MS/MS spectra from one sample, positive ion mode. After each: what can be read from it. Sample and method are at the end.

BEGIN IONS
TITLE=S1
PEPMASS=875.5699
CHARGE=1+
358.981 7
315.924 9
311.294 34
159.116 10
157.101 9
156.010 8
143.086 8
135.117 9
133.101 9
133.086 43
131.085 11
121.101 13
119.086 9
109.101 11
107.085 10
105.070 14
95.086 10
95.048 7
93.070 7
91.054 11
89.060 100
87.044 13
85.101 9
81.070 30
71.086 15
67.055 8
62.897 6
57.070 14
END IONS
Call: Small ions: 159.116 C12H15+, 157.101 C12H13+, 143.086 C11H11+, 135.117 C10H15+, 131.085 C10H11+, 121.101 C9H13+, 119.086 C9H11+, 109.101 C8H13+, 107.085 C8H11+, 105.070 C8H9+, 95.086 C7H11+, 93.070 C7H9+, 91.054 C7H7+, 89.060 C4H9O2+, 87.044 C4H7O2+, 85.101 C6H13+, 81.070 C6H9+, 71.086 C5H11+, 67.055 C5H7+, 57.070 C4H9+. Possible markers: 89.060 (polyethylene glycol unit). No formula scored well. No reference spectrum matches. Elutes at 549 s.

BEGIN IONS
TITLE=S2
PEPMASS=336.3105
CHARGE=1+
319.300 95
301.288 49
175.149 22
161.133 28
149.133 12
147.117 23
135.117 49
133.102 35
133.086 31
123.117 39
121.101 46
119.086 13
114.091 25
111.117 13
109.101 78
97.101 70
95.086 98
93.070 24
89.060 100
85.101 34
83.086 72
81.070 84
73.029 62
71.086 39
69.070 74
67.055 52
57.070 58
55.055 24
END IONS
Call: Tentative composition C18H42NO4+. This scan alone may not settle the call. (p = 0.76). Elutes at 432 s.
Assigned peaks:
m/z 55.055 C4H7+
m/z 57.070 C4H9+
m/z 67.055 C5H7+
m/z 69.070 C5H9+
m/z 71.086 C5H11+
m/z 73.029 C3H5O2+
m/z 81.070 C6H9+
m/z 83.086 C6H11+
m/z 85.101 C6H13+
m/z 93.070 C7H9+
m/z 95.086 C7H11+
m/z 97.101 C7H13+
m/z 109.101 C8H13+
m/z 111.117 C8H15+
m/z 119.086 C9H11+
m/z 121.101 C9H13+
m/z 123.117 C9H15+
m/z 135.117 C10H15+
m/z 147.117 C11H15+
m/z 149.133 C11H17+
m/z 161.133 C12H17+
m/z 175.149 C13H19+

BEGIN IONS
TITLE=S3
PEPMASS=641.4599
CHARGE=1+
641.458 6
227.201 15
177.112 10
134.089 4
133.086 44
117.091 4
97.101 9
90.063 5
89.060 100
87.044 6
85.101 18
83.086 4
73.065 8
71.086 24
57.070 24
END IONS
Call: Small ions: 97.101 C7H13+, 89.060 C4H9O2+, 87.044 C4H7O2+, 85.101 C6H13+, 73.065 C4H9O+, 71.086 C5H11+, 57.070 C4H9+. Possible markers: 89.060 (polyethylene glycol unit). Ranked ion formulas (unconfirmed): C36H65O9+, score 0.21. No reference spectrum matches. Elutes at 551 s.

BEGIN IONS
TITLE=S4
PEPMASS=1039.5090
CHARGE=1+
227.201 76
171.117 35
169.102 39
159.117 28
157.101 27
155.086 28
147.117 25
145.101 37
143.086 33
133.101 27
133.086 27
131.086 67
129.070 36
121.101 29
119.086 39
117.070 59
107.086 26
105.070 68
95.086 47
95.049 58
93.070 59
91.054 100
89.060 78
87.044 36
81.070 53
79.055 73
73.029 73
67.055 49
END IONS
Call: Small ions: 171.117 C13H15+, 169.102 C13H13+, 159.117 C12H15+, 157.101 C12H13+, 155.086 C12H11+, 147.117 C11H15+, 145.101 C11H13+, 143.086 C11H11+, 131.086 C10H11+, 129.070 C10H9+, 121.101 C9H13+, 119.086 C9H11+, 117.070 C9H9+, 107.086 C8H11+, 105.070 C8H9+, 95.086 C7H11+, 95.049 C6H7O+, 93.070 C7H9+, 91.054 C7H7+, 89.060 C4H9O2+, 87.044 C4H7O2+, 81.070 C6H9+, 79.055 C6H7+, 73.029 C3H5O2+, 67.055 C5H7+. Possible markers: 91.054 (benzyl or tropylium), 89.060 (polyethylene glycol unit). No formula scored well. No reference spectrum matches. Elutes at 417 s.

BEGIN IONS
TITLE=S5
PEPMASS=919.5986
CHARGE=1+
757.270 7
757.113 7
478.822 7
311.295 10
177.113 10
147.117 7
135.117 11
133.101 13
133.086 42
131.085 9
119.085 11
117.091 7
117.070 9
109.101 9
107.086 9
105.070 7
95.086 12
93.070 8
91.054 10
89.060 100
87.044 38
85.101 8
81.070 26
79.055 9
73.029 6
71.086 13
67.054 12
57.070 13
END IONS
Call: Small ions: 147.117 C11H15+, 135.117 C10H15+, 131.085 C10H11+, 119.085 C9H11+, 117.070 C9H9+, 109.101 C8H13+, 107.086 C8H11+, 105.070 C8H9+, 95.086 C7H11+, 93.070 C7H9+, 91.054 C7H7+, 89.060 C4H9O2+, 87.044 C4H7O2+, 85.101 C6H13+, 81.070 C6H9+, 79.055 C6H7+, 73.029 C3H5O2+, 71.086 C5H11+, 67.054 C5H7+, 57.070 C4H9+. Possible markers: 89.060 (polyethylene glycol unit). No formula scored well. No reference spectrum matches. Elutes at 548 s.

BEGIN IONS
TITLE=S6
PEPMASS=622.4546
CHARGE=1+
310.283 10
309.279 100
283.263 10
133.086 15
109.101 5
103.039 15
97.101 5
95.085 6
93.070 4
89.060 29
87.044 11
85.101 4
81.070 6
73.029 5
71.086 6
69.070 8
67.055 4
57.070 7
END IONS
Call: [M+NH4]+ of C32H60O10; a weak lead is Tween 80, CCCCCCCCC=CCCCCCCCC(=O)OCCOCC(OCCO)C1OCC(OCCO)C1OCCO or something close to it. (p = 0.56). Elutes at 499 s.
Assigned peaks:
m/z 57.070 C4H9+
m/z 67.055 C5H7+
m/z 69.070 C5H9+
m/z 71.086 C5H11+
m/z 73.029 C3H5O2+
m/z 81.070 C6H9+
m/z 85.101 C6H13+
m/z 87.044 C4H7O2+
m/z 89.060 C4H9O2+
m/z 93.070 C7H9+
m/z 95.085 C7H11+
m/z 97.101 C7H13+
m/z 103.039 C4H7O3+
m/z 109.101 C8H13+
m/z 283.263 C18H35O2+
m/z 309.279 C20H37O2+
Candidates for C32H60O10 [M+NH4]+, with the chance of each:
Tween 80, CCCCCCCCC=CCCCCCCCC(=O)OCCOCC(OCCO)C1OCC(OCCO)C1OCCO 0.18
none of these 0.82

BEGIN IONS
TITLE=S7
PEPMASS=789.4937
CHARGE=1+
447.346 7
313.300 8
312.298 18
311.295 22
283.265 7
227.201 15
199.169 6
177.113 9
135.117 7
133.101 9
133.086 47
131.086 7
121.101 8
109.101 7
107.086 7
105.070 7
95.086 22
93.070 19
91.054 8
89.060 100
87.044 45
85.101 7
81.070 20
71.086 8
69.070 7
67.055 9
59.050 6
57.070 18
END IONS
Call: Small ions: 135.117 C10H15+, 131.086 C10H11+, 121.101 C9H13+, 109.101 C8H13+, 107.086 C8H11+, 105.070 C8H9+, 95.086 C7H11+, 93.070 C7H9+, 91.054 C7H7+, 89.060 C4H9O2+, 87.044 C4H7O2+, 85.101 C6H13+, 81.070 C6H9+, 71.086 C5H11+, 69.070 C5H9+, 67.055 C5H7+, 59.050 C3H7O+, 57.070 C4H9+. Possible markers: 89.060 (polyethylene glycol unit). No formula scored well. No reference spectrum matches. Elutes at 540 s.

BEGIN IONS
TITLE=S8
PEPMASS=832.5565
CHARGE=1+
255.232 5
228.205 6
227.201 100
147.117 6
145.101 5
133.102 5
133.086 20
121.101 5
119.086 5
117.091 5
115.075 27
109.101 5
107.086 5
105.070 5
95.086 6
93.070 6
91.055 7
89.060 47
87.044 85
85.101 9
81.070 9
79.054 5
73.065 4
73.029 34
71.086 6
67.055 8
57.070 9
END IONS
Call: Small ions: 147.117 C11H15+, 145.101 C11H13+, 121.101 C9H13+, 115.075 C6H11O2+, 107.086 C8H11+, 105.070 C8H9+, 95.086 C7H11+, 93.070 C7H9+, 91.055 C7H7+, 89.060 C4H9O2+, 87.044 C4H7O2+, 85.101 C6H13+, 81.070 C6H9+, 79.054 C6H7+, 73.029 C3H5O2+, 71.086 C5H11+, 67.055 C5H7+, 57.070 C4H9+. Possible markers: 89.060 (polyethylene glycol unit). No formula scored well. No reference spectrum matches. Elutes at 432 s.

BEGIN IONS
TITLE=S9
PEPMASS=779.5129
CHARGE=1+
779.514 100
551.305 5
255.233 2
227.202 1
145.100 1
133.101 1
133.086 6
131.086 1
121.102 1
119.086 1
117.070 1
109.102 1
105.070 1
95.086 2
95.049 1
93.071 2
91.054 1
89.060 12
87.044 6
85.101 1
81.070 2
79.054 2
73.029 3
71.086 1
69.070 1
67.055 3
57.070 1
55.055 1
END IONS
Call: [M+Na]+ of C38H76O14; a weak lead is CCCCCCCCCCCCCC(=O)OCCOCCOCCOCCOCCOCCOCCOCCOCCOCCOCCOCCO or something close to it. Another ion of the same compound would help confirm this. (p = 0.66). Elutes at 441 s.
Assigned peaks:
m/z 55.055 C4H7+
m/z 57.070 C4H9+
m/z 67.055 C5H7+
m/z 69.070 C5H9+
m/z 71.086 C5H11+
m/z 73.029 C3H5O2+
m/z 79.054 C6H7+
m/z 81.070 C6H9+
m/z 85.101 C6H13+
m/z 87.044 C4H7O2+
m/z 89.060 C4H9O2+
m/z 91.054 C7H7+
m/z 93.071 C7H9+
m/z 95.049 C6H7O+
m/z 95.086 C7H11+
m/z 105.070 C8H9+
m/z 109.102 C8H13+
m/z 117.070 C9H9+
m/z 119.086 C9H11+
m/z 121.102 C9H13+
m/z 131.086 C10H11+
m/z 145.100 C11H13+
m/z 227.202 C14H27O2+
m/z 255.233 C16H31O2+
m/z 551.305 C24H48NaO12+
m/z 779.514 C38H76NaO14+ (precursor)

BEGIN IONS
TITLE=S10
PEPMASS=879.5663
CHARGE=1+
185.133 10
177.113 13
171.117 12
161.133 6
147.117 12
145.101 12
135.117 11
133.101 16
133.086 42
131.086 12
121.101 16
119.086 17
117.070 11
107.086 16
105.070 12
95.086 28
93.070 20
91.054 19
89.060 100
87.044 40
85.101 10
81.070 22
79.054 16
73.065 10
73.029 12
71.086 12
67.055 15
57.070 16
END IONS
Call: Small ions: 171.117 C13H15+, 161.133 C12H17+, 147.117 C11H15+, 145.101 C11H13+, 135.117 C10H15+, 131.086 C10H11+, 121.101 C9H13+, 119.086 C9H11+, 117.070 C9H9+, 107.086 C8H11+, 105.070 C8H9+, 95.086 C7H11+, 93.070 C7H9+, 91.054 C7H7+, 89.060 C4H9O2+, 87.044 C4H7O2+, 85.101 C6H13+, 81.070 C6H9+, 79.054 C6H7+, 73.065 C4H9O+, 73.029 C3H5O2+, 71.086 C5H11+, 67.055 C5H7+, 57.070 C4H9+. Possible markers: 91.054 (benzyl or tropylium), 89.060 (polyethylene glycol unit). No formula scored well. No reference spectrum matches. Elutes at 506 s.

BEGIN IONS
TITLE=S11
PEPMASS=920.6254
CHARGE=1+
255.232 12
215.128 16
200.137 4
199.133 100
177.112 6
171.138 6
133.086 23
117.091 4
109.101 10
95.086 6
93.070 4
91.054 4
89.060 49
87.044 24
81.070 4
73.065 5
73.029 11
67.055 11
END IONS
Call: Small ions: 109.101 C8H13+, 95.086 C7H11+, 89.060 C4H9O2+, 87.044 C4H7O2+, 73.065 C4H9O+, 73.029 C3H5O2+, 67.055 C5H7+. Possible markers: 89.060 (polyethylene glycol unit). No formula scored well. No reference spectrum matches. Elutes at 443 s.

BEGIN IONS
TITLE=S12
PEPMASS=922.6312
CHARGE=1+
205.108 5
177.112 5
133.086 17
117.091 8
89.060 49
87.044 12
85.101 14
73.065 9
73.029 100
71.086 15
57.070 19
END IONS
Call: Small ions: 117.091 C6H13O2+, 89.060 C4H9O2+, 87.044 C4H7O2+, 85.101 C6H13+, 73.065 C4H9O+, 73.029 C3H5O2+, 71.086 C5H11+, 57.070 C4H9+. Possible markers: 89.060 (polyethylene glycol unit). No formula scored well. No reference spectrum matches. Elutes at 421 s.

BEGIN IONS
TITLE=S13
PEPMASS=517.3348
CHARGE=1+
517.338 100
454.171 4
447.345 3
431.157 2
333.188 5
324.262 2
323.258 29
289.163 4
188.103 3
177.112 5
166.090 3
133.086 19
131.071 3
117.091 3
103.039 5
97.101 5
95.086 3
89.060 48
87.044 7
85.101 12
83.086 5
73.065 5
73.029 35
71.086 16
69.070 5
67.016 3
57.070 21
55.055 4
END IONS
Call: C25H50NaO9+; most likely C25H50O9 as [M+Na]+. No structure assigned. Likely class: Carboxylic acids and derivatives. Another ion of the same compound would help confirm this. (p = 0.85). Elutes at 416 s.
Assigned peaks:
m/z 55.055 C4H7+
m/z 57.070 C4H9+
m/z 67.016 C2H4NaO+
m/z 69.070 C5H9+
m/z 71.086 C5H11+
m/z 73.029 C3H5O2+
m/z 73.065 C4H9O+
m/z 83.086 C6H11+
m/z 85.101 C6H13+
m/z 87.044 C4H7O2+
m/z 89.060 C4H9O2+
m/z 95.086 C7H11+
m/z 97.101 C7H13+
m/z 103.039 C4H7O3+
m/z 117.091 C6H13O2+
m/z 131.071 C6H11O3+
m/z 289.163 C12H26NaO6+
m/z 333.188 C14H30NaO7+
m/z 517.338 C25H50NaO9+ (precursor)

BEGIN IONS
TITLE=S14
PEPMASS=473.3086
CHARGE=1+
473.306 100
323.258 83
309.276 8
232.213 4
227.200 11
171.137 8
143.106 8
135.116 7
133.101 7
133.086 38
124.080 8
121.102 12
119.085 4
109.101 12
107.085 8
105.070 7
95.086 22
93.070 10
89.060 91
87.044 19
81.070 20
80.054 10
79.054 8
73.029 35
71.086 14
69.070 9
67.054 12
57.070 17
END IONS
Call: Small ions: 135.116 C10H15+, 121.102 C9H13+, 109.101 C8H13+, 107.085 C8H11+, 105.070 C8H9+, 95.086 C7H11+, 93.070 C7H9+, 89.060 C4H9O2+, 87.044 C4H7O2+, 81.070 C6H9+, 79.054 C6H7+, 73.029 C3H5O2+, 71.086 C5H11+, 69.070 C5H9+, 67.054 C5H7+, 57.070 C4H9+. Possible markers: 89.060 (polyethylene glycol unit). Ranked ion formulas (unconfirmed): C25H45O8+, score 0.11. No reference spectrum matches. Elutes at 413 s.

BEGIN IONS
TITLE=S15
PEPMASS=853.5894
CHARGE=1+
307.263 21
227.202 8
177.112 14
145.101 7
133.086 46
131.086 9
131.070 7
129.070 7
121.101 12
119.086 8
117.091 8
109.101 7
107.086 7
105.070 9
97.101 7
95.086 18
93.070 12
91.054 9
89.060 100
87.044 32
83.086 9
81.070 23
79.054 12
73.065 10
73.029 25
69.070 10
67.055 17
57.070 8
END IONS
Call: Tentative composition C42H86NaO15+. Another ion of the same compound would help confirm this. (p = 0.54). Elutes at 463 s.
Assigned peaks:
m/z 57.070 C4H9+
m/z 67.055 C5H7+
m/z 69.070 C5H9+
m/z 73.029 C3H5O2+
m/z 73.065 C4H9O+
m/z 79.054 C6H7+
m/z 81.070 C6H9+
m/z 83.086 C6H11+
m/z 87.044 C4H7O2+
m/z 89.060 C4H9O2+
m/z 91.054 C7H7+
m/z 93.070 C7H9+
m/z 95.086 C7H11+
m/z 97.101 C7H13+
m/z 105.070 C8H9+
m/z 107.086 C8H11+
m/z 109.101 C8H13+
m/z 117.091 C6H13O2+
m/z 119.086 C9H11+
m/z 121.101 C9H13+
m/z 129.070 C10H9+
m/z 131.070 C6H11O3+
m/z 131.086 C10H11+
m/z 145.101 C11H13+
m/z 227.202 C14H27O2+
m/z 307.263 C20H35O2+

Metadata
Mass spectrometer: Q Exactive
This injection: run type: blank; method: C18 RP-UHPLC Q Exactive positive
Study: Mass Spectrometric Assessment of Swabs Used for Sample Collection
